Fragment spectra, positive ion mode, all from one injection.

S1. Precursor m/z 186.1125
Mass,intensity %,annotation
83.0869,7.7,
84.0457,6.7,
84.9603,12.4,
86.0614,8.5,
87.0446,61.9,C4H7O2+ loss of C5H9NO
88.0220,27.1,
90.9489,5.4,
100.0769,2.9,
101.0601,100.0,C5H9O2+ loss of C4H7NO
102.0646,5.3,
102.9712,4.5,
123.9454,9.3,
128.9526,6.1,
146.9627,4.9,
155.0714,2.8,
163.9424,6.8,
181.9531,7.0,
186.1151,42.5,C9H16NO3+ precursor
Tentative composition C9H16NO3+. Estimated probability 0.78. Elutes at 249 s.

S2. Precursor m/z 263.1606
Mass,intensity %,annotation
81.0711,2.5,
86.0612,4.8,C4H8NO+
87.0448,19.3,C4H7O2+
95.0872,2.5,
105.0707,2.2,
107.0868,2.0,
109.0659,3.4,
121.1027,3.1,
133.0664,8.6,
158.0812,100.0,C7H12NO3+
158.8134,2.5,
159.0864,13.2,
172.0968,21.7,C8H14NO3+ loss of C3H9NO2
173.0827,2.5,
218.1041,3.1,
223.1325,2.1,
245.1560,4.4,
Tentative composition C11H23N2O5+. A better scan would help confirm this. Estimated probability 0.78. Elutes at 249 s.

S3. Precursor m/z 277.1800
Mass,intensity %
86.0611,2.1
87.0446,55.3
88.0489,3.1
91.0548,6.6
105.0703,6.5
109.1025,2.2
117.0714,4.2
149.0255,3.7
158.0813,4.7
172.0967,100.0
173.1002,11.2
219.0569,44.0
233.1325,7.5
Tentative composition C17H25O3+. The call may need more than this one scan. Some main peaks are unassigned, so the spectrum may be mixed. Elutes at 250 s.

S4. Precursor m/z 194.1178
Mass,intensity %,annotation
81.0704,4.6,C6H9+
89.0610,2.5,
93.0705,4.6,C7H9+
95.0869,2.7,
107.0506,3.1,
107.0872,2.5,
109.9603,2.4,
113.9653,3.8,
131.9757,3.0,
135.0441,52.7,C8H7O2+ loss of C3H9N
135.1187,3.9,
136.0475,6.2,
140.0724,2.4,
149.1344,2.8,
150.0549,19.8,C8H8NO2+ loss of C3H8
177.0571,3.0,
178.0497,28.3,
194.1175,100.0,C11H16NO2+ precursor
Ion C11H16NO2+, likely [M+H]+ of C11H15NO2; structure open. A better scan would help confirm this. Estimated probability 0.83. Elutes at 251 s.

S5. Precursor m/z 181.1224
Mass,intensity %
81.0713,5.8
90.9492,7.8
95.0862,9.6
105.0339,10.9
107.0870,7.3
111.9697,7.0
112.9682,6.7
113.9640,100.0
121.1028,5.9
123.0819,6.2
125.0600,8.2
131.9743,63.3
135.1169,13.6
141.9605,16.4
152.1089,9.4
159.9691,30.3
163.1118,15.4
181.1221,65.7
Composition C11H17O2+; not identified further. A better scan would help confirm this. Some main peaks are unassigned, so the spectrum may be mixed. Elutes at 252 s.

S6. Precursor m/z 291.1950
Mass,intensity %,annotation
81.0705,53.0,C6H9+
87.0446,98.6,C4H7O2+
93.0703,76.1,C7H9+
95.0859,51.5,C7H11+
101.0601,52.6,C5H9O2+
105.0704,48.5,C8H9+
107.0859,65.2,C8H11+
111.0807,57.2,C7H11O+
113.0601,55.4,C6H9O2+
119.0858,44.3,C9H11+
151.0752,87.9,C9H11O2+
172.0967,98.1,
186.1124,91.7,
189.1302,46.7,
207.1379,100.0,C13H19O2+ loss of C5H8O
233.1540,44.7,C15H21O2+ loss of C3H6O
275.2001,63.6,
291.1949,84.2,C18H27O3+ precursor
Tentative composition C18H27O3+. Estimated probability 0.80. Elutes at 252 s.

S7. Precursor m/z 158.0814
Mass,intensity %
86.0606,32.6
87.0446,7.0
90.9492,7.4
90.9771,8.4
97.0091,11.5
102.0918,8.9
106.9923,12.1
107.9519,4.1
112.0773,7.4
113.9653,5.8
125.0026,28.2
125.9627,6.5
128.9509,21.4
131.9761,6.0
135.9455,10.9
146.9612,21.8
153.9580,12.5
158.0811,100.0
Composition C7H12NO3+; not identified further. Another ion of the same compound would help confirm this. Elutes at 254 s.

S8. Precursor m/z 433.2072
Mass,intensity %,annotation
81.0711,3.0,
83.0505,8.6,
87.0452,2.1,
101.0608,2.4,
111.0443,12.4,C6H7O2+
123.1183,2.8,
127.0767,5.6,
129.0558,7.7,C6H9O3+
155.0702,100.0,C8H11O3+
156.0759,11.9,
173.0809,23.8,C8H13O4+
174.0865,3.0,
217.1067,17.8,C10H17O5+
227.1300,2.0,
389.1858,8.9,
433.2066,36.6,C20H33O10+ precursor
[M+H]+ of C20H32O10; best candidate, uncertain: 1,4,7,14,17,20-hexaoxacyclohexacosane-8,13,21,26-tetrone, O=C1CCCCC(=O)OCCOCCOC(=O)CCCCC(=O)OCCOCCO1. Class: Carboxylic acids and derivatives. Estimated probability 0.66. Elutes at 254 s.
Ranked candidates for C20H32O10 [M+H]+: 1,4,7,14,17,20-hexaoxacyclohexacosane-8,13,21,26-tetrone, O=C1CCCCC(=O)OCCOCCOC(=O)CCCCC(=O)OCCOCCO1 (0.66); not listed (0.34)

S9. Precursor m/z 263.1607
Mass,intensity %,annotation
81.0708,2.6,
86.0614,7.7,
87.0446,19.9,C4H7O2+
93.0710,3.3,
95.0868,3.2,
105.0707,4.9,C8H9+
107.0866,7.4,C8H11+
133.0650,32.2,C9H9O+
134.0695,3.2,
135.1177,3.0,
158.0811,100.0,C7H12NO3+
159.0865,10.0,
172.0971,19.3,C8H14NO3+ loss of C3H9NO2
218.1045,2.9,
225.0466,3.8,
241.0776,2.6,
243.0561,3.5,
263.1642,16.6,
Tentative composition C11H23N2O5+. A better scan would help confirm this. Estimated probability 0.73. Elutes at 256 s.

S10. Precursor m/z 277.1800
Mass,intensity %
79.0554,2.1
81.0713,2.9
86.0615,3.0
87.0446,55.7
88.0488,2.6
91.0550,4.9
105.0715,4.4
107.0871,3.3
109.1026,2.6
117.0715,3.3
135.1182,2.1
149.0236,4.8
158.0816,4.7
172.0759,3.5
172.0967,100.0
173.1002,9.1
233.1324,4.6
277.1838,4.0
Tentative composition C17H25O3+. A better scan would help confirm this. Some main peaks are unassigned, so the spectrum may be mixed. Elutes at 256 s.

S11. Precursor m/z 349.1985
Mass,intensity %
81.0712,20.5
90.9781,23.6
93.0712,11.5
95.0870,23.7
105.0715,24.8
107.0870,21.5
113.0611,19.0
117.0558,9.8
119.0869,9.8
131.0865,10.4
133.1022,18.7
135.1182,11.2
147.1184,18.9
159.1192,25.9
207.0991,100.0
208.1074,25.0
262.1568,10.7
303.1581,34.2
Mass differences fit C2H6O to 303.1581. Fragments with one fitting formula: 133.1022 C10H13+, 131.0865 C10H11+, 117.0558 C5H9O3+. Elutes at 257 s.

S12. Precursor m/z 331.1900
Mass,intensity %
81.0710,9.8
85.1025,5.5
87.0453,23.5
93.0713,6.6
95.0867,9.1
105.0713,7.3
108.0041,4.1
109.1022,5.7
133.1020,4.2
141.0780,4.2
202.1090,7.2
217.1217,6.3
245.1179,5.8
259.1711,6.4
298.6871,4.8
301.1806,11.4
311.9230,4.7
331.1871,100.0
Mass differences fit CH2O to 301.1806. Fragments with one fitting formula: 133.1020 C10H13+, 109.1022 C8H13+, 95.0867 C7H11+, 81.0710 C6H9+. Elutes at 257 s.

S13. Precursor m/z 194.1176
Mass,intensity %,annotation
89.0611,2.2,
93.0713,2.3,
107.0507,4.0,
107.0870,2.6,
109.9604,2.4,
113.9640,5.0,
131.9760,2.6,
133.1030,1.9,
135.0441,52.5,C8H7O2+ loss of C3H9N
135.1179,1.3,
136.0477,5.8,
145.0293,1.5,
149.9634,2.0,
150.0548,18.2,C8H8NO2+ loss of C3H8
172.9788,1.1,
177.0572,2.5,
178.0498,23.4,
194.1175,100.0,C11H16NO2+ precursor
Ion C11H16NO2+, likely [M+H]+ of C11H15NO2; structure open. Estimated probability 0.72. Elutes at 257 s.

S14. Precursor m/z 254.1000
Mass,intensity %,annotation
81.0712,5.6,
86.0613,2.5,
87.0446,52.4,C4H7O2+
95.0868,6.7,C7H11+
101.0611,7.3,
107.0864,2.1,
109.1024,4.2,C8H13+
121.1023,2.2,
135.1177,3.4,
151.1491,2.1,
172.0968,100.0,C8H14NO3+ loss of C2H3NaO2
173.1004,12.8,
186.1126,12.8,C9H16NO3+ loss of CHNaO2
194.0815,6.6,C10H12NO3+ loss of H5NaO2
195.1380,22.1,
232.9313,6.3,
250.9424,5.0,
254.0996,11.0,C10H17NNaO5+ precursor
[M+Na]+ of C10H17NO5; best candidate, uncertain: 2-[acetyl(2-acetyloxyethyl)amino]ethyl acetate, CC(=O)OCCN(CCOC(C)=O)C(C)=O. Estimated probability 0.61. Elutes at 257 s.
Ranked candidates for C10H17NO5 [M+Na]+: 2-[acetyl(2-acetyloxyethyl)amino]ethyl acetate, CC(=O)OCCN(CCOC(C)=O)C(C)=O (0.61); not listed (0.39)

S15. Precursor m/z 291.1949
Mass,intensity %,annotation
81.0704,46.0,C6H9+
87.0445,63.0,C4H7O2+
91.0548,38.3,C7H7+
93.0703,40.2,C7H9+
101.0602,34.0,C5H9O2+
105.0703,42.5,C8H9+
109.0651,41.4,C7H9O+
113.0601,44.1,C6H9O2+
119.0857,44.5,C9H11+
131.0854,42.4,C10H11+
135.0803,57.5,C9H11O+
145.1012,50.5,C11H13+
151.0755,57.5,C9H11O2+
172.0966,95.2,
186.1126,73.4,
207.1380,36.1,C13H19O2+ loss of C5H8O
273.1844,88.6,C18H25O2+ loss of H2O
291.1946,100.0,C18H27O3+ precursor
Composition C18H27O3+; not identified further. Estimated probability 0.99. Elutes at 258 s.

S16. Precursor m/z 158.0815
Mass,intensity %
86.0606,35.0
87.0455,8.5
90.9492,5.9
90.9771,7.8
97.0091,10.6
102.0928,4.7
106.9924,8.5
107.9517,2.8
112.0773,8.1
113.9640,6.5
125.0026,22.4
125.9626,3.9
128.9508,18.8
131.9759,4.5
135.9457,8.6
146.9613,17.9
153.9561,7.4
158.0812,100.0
Composition C7H12NO3+; not identified further. Another ion of the same compound would help confirm this. Elutes at 261 s.

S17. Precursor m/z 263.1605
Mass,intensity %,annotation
86.0613,8.1,C4H8NO+
87.0448,16.6,C4H7O2+
95.0866,2.5,
107.0866,2.7,
121.1022,4.5,C9H13+
133.0667,8.9,
158.0812,100.0,C7H12NO3+
159.0863,3.0,
172.0973,19.9,C8H14NO3+ loss of C3H9NO2
173.0823,2.3,
199.0667,3.2,
218.1050,4.2,
237.1030,4.5,
240.0403,2.5,
241.0763,2.9,
247.1718,2.2,
257.8786,2.3,
263.1644,13.3,
Tentative composition C11H23N2O5+. A better scan would help confirm this. Estimated probability 0.78. Elutes at 262 s.

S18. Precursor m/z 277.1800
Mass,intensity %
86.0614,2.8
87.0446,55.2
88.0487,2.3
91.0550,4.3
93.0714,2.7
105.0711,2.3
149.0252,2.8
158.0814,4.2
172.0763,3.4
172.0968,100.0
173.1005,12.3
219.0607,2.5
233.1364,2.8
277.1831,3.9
Tentative composition C17H25O3+. A better scan would help confirm this. Some main peaks are unassigned, so the spectrum may be mixed. Elutes at 262 s.

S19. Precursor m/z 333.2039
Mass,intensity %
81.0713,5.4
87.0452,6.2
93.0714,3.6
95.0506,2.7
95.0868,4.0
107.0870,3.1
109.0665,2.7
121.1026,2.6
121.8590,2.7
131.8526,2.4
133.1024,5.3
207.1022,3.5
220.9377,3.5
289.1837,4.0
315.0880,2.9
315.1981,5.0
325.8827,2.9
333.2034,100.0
Composition C18H30NaO4+; not identified further. Another ion of the same compound would help confirm this. Elutes at 263 s.

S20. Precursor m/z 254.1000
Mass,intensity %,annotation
81.0712,4.6,
84.9610,4.4,
86.0612,3.1,
87.0446,56.8,C4H7O2+
88.0485,2.1,
93.0711,3.2,
95.0870,6.0,
101.0602,9.3,C5H9O2+
109.1026,4.6,
172.0968,100.0,C8H14NO3+ loss of C2H3NaO2
173.1004,10.5,
186.1126,12.2,C9H16NO3+ loss of CHNaO2
194.0816,6.0,C10H12NO3+ loss of H5NaO2
195.1406,4.0,
232.9319,6.1,
250.9422,5.6,
254.0994,17.4,C10H17NNaO5+ precursor
[M+Na]+ of C10H17NO5; best candidate, uncertain: 2-[acetyl(2-acetyloxyethyl)amino]ethyl acetate, CC(=O)OCCN(CCOC(C)=O)C(C)=O. Estimated probability 0.63. Elutes at 263 s.
Ranked candidates for C10H17NO5 [M+Na]+: 2-[acetyl(2-acetyloxyethyl)amino]ethyl acetate, CC(=O)OCCN(CCOC(C)=O)C(C)=O (0.63); not listed (0.37)

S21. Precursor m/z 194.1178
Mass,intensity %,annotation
81.0713,2.6,
93.0713,2.5,
107.0508,4.4,
109.1029,2.5,
109.9602,2.4,
113.9653,4.2,
121.1027,2.8,
131.9745,3.6,
135.0441,54.3,C8H7O2+ loss of C3H9N
135.1183,2.3,
136.0477,5.7,
145.0305,2.4,
149.1346,2.2,
150.0551,18.9,C8H8NO2+ loss of C3H8
177.0570,2.8,
177.1304,2.3,
178.0499,27.1,
194.1177,100.0,C11H16NO2+ precursor
Ion C11H16NO2+, likely [M+H]+ of C11H15NO2; structure open. A better scan would help confirm this. Estimated probability 0.74. Elutes at 263 s.

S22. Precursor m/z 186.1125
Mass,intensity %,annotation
81.0711,5.2,
83.0869,6.8,
84.0456,4.5,C4H6NO+
84.9611,8.2,
87.0446,63.1,C4H7O2+ loss of C5H9NO
88.0221,29.0,
101.0601,100.0,C5H9O2+ loss of C4H7NO
102.0643,4.6,
102.9717,4.6,
105.9358,4.2,
119.9772,5.0,
123.9471,7.6,
128.9525,4.9,
146.9634,6.2,
163.0047,5.2,
163.9424,9.9,
181.9537,6.7,
186.1123,41.0,C9H16NO3+ precursor
Tentative composition C9H16NO3+. Estimated probability 0.78. Elutes at 264 s.

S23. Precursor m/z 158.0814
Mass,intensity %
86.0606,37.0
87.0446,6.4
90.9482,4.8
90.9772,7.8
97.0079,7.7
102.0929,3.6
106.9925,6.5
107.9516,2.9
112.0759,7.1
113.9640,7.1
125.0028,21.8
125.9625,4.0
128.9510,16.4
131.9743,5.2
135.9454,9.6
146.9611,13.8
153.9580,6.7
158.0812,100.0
Tentative composition C7H12NO3+. Another ion of the same compound would help confirm this. Elutes at 267 s.

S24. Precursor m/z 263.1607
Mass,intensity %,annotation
81.0708,2.9,
86.0611,7.6,C4H8NO+
87.0455,21.7,
95.0865,2.5,
105.0712,4.3,C8H9+
107.0871,3.8,
121.1019,4.9,C9H13+
123.1190,3.2,
133.0650,28.7,C9H9O+
134.0696,3.3,
158.0812,100.0,C7H12NO3+
159.0863,9.8,
161.0972,2.5,
172.0971,19.3,C8H14NO3+ loss of C3H9NO2
219.1410,3.0,
225.0455,3.5,
243.0574,4.6,
263.1620,16.7,C11H23N2O5+ precursor
Tentative composition C11H23N2O5+. A better scan would help confirm this. Estimated probability 0.76. Elutes at 268 s.

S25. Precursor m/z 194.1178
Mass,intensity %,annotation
81.0712,2.4,
89.0611,2.3,
93.0714,2.4,
95.0507,1.8,
95.0871,2.0,
107.0496,3.6,C7H7O+ loss of C4H9NO
107.0871,1.8,
109.9601,2.0,
113.9641,2.8,
122.0618,1.8,
131.9761,2.1,
135.0442,50.2,C8H7O2+ loss of C3H9N
135.1184,1.7,
136.0477,6.6,
150.0550,13.0,C8H8NO2+ loss of C3H8
177.0573,1.5,
178.0499,18.7,
194.1177,100.0,C11H16NO2+ precursor
Ion C11H16NO2+, likely [M+H]+ of C11H15NO2; structure open. Estimated probability 0.72. Elutes at 269 s.

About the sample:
Sample origin: Zea mays
Acquired on: Q-Exactive
Study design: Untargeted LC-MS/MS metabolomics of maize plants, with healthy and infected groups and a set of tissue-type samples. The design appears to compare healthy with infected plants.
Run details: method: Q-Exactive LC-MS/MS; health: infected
Dataset: 3D-Maize I
